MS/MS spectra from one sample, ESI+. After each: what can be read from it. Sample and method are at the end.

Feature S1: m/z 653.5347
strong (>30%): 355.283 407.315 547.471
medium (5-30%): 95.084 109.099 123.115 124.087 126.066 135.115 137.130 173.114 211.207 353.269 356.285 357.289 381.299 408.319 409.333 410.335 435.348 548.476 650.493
Low-mass fragments fit 135.115 C10H15+, 95.084 C7H11+. RT 11.3 min.

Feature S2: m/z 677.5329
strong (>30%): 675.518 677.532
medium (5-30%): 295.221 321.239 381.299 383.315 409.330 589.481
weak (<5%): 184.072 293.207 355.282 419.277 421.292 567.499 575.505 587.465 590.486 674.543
Best ion formula, uncertain: C39H74NaO7+. This ion alone may not settle the call. RT 11.7 min.

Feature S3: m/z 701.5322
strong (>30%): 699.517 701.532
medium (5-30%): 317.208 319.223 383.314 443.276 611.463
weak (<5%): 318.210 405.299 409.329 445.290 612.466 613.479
Best ion formula, uncertain: C41H74NaO7+. A better scan would help confirm this. RT 11.5 min.

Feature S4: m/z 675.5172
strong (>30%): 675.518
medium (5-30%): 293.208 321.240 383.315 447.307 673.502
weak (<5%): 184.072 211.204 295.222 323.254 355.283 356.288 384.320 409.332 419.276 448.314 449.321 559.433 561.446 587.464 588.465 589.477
Ranked ion formulas (unconfirmed): C41H71O7+ (score 0.68, explains 93%). Top candidate: [M+H]+ of C41H70O7. Assuming C41H71O7+: main product ions: 589.477 C37H65O5+, 587.464 C37H63O5+, 561.446 C35H61O5+, 559.433 C35H59O5+, 449.321 C27H45O5+, 447.307 C27H43O5+, 419.276 C25H39O5+, 383.315 C23H43O4+, 355.283 C21H39O4+, 323.254 C20H35O3+, 321.240 C20H33O3+, 295.222 C18H31O3+, 293.208 C18H29O3+, 211.204 C14H27O+. RT 11.6 min.

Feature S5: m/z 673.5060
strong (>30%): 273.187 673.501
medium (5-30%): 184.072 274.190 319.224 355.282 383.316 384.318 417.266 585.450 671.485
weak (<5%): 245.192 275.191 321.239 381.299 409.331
Best ion formula, uncertain: C39H70NaO7+. A better scan would help confirm this. RT 11.2 min.

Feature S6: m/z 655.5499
strong (>30%): 355.284 [C21H39O4+] 381.300 [C23H41O4+] 383.315 [C23H43O4+] 549.486 [C35H65O4+]
medium (5-30%): 99.079 [C6H11O+] 145.085 [C7H13O3+] 237.221 [C16H29O+] 239.236 [C16H31O+] 313.270 [C19H37O3+] 356.286 382.303 384.318 397.295 409.332 411.347 521.456 [C33H61O4+] 550.494 565.484
weak (<5%): 95.084 [C7H11+] 137.130 [C10H17+] 311.259 551.495
Best ion formula, uncertain: C39H75O7+. RT 11.7 min.

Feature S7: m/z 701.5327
strong (>30%): 701.532 [C41H74NaO7+ (precursor)]
medium (5-30%): 293.207 613.479 699.518
weak (<5%): 294.210 319.223 321.240 [C20H33O3+] 381.301 409.332 410.333 411.345 [C25H47O4+] 419.277 420.279 447.306 473.325 575.502 [C37H67O4+] 585.450 586.457 587.467 591.494 614.485 615.497 [C39H67O5+ loss of C2H7NaO2]
Best ion formula, uncertain: C41H74NaO7+. RT 11.6 min.

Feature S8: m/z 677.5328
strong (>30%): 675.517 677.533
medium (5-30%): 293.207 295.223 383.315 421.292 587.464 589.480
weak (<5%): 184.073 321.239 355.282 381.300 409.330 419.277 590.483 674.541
Best ion formula, uncertain: C39H74NaO7+. RT 11.7 min.

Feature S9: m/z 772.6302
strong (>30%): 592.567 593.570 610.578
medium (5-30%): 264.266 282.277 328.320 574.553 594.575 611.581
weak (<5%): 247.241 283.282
Ion formula C44H86NO9+; adduct and structure open. RT 11.3 min.

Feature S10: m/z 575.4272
strong (>30%): 575.427 [C33H60NaO6+ (precursor)]
medium (5-30%): 271.189 [C15H27O4+] 465.395 487.377 [C31H51O4+ loss of C2H9NaO2]
weak (<5%): 127.112 135.115 [C10H15+] 272.191 293.173 [C17H25O4+] 294.175 299.221 [C17H31O4+] 321.202 353.268 [C21H37O4+] 381.304 409.334 410.338 431.311 [C25H44NaO4+] 437.357 438.365 459.345 466.398 573.416 573.918
Ion formula C33H60NaO6+; adduct and structure open. Likely class: Glycerolipids. RT 11.3 min.

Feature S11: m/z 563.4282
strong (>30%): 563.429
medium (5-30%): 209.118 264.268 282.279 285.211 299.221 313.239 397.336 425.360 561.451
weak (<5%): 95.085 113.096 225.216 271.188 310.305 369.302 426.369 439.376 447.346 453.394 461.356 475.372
Ion formula C32H60NaO6+; adduct and structure open. A better scan would help confirm this. RT 11.5 min.

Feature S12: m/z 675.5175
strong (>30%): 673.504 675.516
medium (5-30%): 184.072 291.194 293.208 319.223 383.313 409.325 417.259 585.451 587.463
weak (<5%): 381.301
Best ion formula, uncertain: C39H72NaO7+. A better scan would help confirm this. RT 11.4 min.

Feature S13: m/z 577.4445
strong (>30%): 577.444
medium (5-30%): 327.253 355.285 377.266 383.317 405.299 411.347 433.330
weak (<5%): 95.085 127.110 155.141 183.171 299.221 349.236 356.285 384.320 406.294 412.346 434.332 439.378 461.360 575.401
Ion C33H62NaO6+, likely [M+Na]+ of C33H62O6; structure open. RT 11.7 min.

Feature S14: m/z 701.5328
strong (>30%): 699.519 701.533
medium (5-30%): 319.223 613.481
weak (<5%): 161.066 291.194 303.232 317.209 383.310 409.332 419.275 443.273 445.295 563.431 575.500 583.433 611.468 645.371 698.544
Best ion formula, uncertain: C43H73O7+. RT 11.6 min.

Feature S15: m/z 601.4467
strong (>30%): 601.444 [C35H62NaO6+ (precursor)]
medium (5-30%): 299.219 321.203 407.315 [C25H43O4+] 429.299 491.408 [C31H55O4+] 513.392 [C33H53O4+ loss of C2H9NaO2]
weak (<5%): 95.085 [C7H11+] 137.128 155.138 300.224 375.250 383.311 463.380 492.415 493.415 514.397
Best ion formula, uncertain: C35H62NaO6+. RT 11.4 min.

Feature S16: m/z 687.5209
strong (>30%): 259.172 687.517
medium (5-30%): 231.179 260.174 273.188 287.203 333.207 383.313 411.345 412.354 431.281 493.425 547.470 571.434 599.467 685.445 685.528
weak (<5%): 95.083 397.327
Best ion formula, uncertain: C40H72NaO7+. A better scan would help confirm this. RT 11.4 min.

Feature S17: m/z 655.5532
strong (>30%): 355.284 381.300 383.315 [C23H43O4+] 549.486 [C35H65O4+]
medium (5-30%): 95.085 [C7H11+] 145.085 [C7H13O3+] 237.221 [C16H29O+] 239.233 [C16H31O+] 311.258 [C19H35O3+] 313.273 [C19H37O3+] 382.302 384.320 399.309 [C23H43O5+] 409.329 [C25H45O4+] 521.457 550.493 567.499
weak (<5%): 109.100 [C8H13+] 111.116 [C8H15+] 123.112 356.284 411.349
Best ion formula, uncertain: C39H75O7+. RT 11.7 min.

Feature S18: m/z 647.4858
strong (>30%): 647.485 [C37H68NaO7+ (precursor)]
medium (5-30%): 118.084 124.086 265.177 293.211 355.283 [C21H39O4+] 383.317 391.242 [C21H36NaO5+] 559.434 [C35H59O5+ loss of C2H9NaO2]
weak (<5%): 237.142 257.210 [C15H29O3+] 261.222 266.176 321.231 356.287 381.297 419.278 533.421 560.438 561.450 [C35H61O5+ loss of C2H7NaO2] 563.463 645.471
Best ion formula, uncertain: C37H68NaO7+. A better scan would help confirm this. RT 11.3 min.

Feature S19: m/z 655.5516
strong (>30%): 355.284 [C21H39O4+] 383.316 409.329 [C25H45O4+] 521.456 [C33H61O4+] 549.488 [C35H65O4+]
medium (5-30%): 95.084 [C7H11+] 99.080 [C6H11O+] 109.100 [C8H13+] 173.116 [C9H17O3+] 211.204 [C14H27O+] 356.286 381.301 384.319 397.293 [C23H41O5+] 410.332 411.348 425.327 437.362 [C27H49O4+] 493.423 [C31H57O4+] 522.459 550.494 565.481 [C35H65O5+ loss of C4H10O2]
Best ion formula, uncertain: C39H75O7+. RT 11.6 min.

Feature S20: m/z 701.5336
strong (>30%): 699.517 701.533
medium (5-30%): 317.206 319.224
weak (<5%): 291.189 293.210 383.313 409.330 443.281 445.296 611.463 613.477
Best ion formula, uncertain: C41H74NaO7+. A better scan would help confirm this. RT 11.5 min.

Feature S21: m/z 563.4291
strong (>30%): 563.428 [C32H60NaO6+ (precursor)]
medium (5-30%): 285.206 [C16H29O4+] 299.220 [C17H31O4+] 369.297 453.393 [C28H53O4+] 454.396 475.373
weak (<5%): 85.101 [C6H13+] 109.100 [C8H13+] 141.127 [C9H17O+] 155.141 [C10H19O+] 257.175 271.184 [C13H28NaO4+] 293.173 [C17H25O4+] 300.226 307.188 310.307 313.237 [C18H33O4+] 321.202 [C17H30NaO4+] 355.286 383.320 391.282 [C22H40NaO4+]
Best ion formula, uncertain: C32H60NaO6+. RT 11.5 min.

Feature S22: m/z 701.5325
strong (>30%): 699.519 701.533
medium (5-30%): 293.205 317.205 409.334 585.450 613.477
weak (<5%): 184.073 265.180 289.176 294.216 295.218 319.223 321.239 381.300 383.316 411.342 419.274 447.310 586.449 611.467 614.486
Best ion formula, uncertain: C41H74NaO7+. A better scan would help confirm this. RT 11.6 min.

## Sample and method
Source given for the study: food metagenome
MS platform: maXis
Sample: extract: ethanol-water (19:1); method: C18 reverse phase UHPLC, maXis Impact HD, ESI positive, LC-MS/MS; material: Bechamel Lasagna; food source: complex
Data set: GFOP - Food - Italy - Italy plate1
Tags: food, Italy
